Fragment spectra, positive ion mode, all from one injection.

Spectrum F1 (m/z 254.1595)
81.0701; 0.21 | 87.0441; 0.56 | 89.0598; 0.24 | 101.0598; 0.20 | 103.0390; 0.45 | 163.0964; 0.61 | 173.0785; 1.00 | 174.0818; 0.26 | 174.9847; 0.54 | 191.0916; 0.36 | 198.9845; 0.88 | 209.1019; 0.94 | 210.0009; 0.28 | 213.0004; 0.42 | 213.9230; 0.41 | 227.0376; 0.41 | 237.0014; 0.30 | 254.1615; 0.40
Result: Ion formula C10H24NO6+; adduct and structure open. This scan alone may not settle the call. tR 22 s.

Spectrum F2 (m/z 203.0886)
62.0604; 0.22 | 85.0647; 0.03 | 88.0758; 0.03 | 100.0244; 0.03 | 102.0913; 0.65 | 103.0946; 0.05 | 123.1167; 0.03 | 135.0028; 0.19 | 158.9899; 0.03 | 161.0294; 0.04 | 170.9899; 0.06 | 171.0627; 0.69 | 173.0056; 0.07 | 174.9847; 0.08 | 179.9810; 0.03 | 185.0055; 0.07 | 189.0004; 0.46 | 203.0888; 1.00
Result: Best ion formula, uncertain: C7H16NaO5+. This scan alone may not settle the call. tR 19 s.

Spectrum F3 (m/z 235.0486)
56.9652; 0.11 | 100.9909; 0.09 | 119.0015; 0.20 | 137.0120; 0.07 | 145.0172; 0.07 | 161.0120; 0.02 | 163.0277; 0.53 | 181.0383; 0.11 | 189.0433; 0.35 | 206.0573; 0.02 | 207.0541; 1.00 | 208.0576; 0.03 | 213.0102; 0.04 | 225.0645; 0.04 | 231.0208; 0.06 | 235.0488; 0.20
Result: Reads as metal adduct ion. tR 23 s.

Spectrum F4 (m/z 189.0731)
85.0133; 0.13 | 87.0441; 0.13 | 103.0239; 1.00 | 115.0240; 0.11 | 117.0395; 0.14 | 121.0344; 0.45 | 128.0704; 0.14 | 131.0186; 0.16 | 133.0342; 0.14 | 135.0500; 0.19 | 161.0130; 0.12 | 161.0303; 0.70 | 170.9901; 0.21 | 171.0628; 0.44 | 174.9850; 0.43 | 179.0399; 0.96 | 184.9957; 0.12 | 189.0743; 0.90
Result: Mass differences fit H2O to 171.0628. No confident formula. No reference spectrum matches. tR 22 s.

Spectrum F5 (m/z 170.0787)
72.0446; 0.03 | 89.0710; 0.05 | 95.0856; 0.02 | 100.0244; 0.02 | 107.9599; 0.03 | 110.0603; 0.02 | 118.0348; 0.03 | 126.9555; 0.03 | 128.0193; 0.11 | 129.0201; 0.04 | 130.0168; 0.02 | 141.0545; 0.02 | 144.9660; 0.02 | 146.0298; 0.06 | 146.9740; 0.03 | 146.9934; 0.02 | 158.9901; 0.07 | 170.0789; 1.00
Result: Ion formula C6H13NNaO3+; adduct and structure open. This ion alone may not settle the call. tR 20 s.

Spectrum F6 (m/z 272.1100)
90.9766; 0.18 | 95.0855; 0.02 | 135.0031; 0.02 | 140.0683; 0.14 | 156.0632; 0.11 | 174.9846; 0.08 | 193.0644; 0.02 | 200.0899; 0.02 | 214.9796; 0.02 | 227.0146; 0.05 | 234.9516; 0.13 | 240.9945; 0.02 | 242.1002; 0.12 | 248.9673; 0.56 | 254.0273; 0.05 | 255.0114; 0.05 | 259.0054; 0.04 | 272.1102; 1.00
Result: Best ion formula, uncertain: C10H19NNaO6+. This scan alone may not settle the call. tR 21 s.

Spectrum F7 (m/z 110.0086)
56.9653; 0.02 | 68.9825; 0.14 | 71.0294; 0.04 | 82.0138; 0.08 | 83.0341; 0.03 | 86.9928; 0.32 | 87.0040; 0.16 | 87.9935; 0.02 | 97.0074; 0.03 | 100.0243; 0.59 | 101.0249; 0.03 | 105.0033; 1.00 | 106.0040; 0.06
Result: Likely magnesium adduct ion: MgC3H4NO2+. tR 21 s.

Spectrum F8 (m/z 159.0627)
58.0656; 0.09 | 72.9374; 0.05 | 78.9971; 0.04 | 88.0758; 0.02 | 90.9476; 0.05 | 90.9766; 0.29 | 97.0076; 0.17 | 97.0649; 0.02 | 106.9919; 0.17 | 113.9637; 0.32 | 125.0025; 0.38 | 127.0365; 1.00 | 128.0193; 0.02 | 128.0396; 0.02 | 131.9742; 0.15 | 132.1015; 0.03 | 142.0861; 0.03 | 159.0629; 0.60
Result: Mass differences fit CH4O to 127.0365. No confident formula. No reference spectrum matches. tR 20 s.

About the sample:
Mass spectrometer: Q Exactive
Study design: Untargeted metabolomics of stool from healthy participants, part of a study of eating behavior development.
Method: C18 RP-UHPLC, Q Exactive, positive mode
Run type: blank
Data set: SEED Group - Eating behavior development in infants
